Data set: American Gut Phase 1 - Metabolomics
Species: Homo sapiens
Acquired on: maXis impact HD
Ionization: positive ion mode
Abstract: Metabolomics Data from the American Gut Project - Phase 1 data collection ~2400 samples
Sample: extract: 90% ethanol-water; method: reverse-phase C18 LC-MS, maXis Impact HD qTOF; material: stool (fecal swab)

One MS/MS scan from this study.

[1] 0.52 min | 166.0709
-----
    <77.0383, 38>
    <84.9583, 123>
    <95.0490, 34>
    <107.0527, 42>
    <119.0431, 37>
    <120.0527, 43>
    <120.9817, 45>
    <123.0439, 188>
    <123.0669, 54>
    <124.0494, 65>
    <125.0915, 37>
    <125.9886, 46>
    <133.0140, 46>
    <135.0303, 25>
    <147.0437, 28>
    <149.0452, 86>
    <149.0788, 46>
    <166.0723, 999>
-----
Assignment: Unassigned.
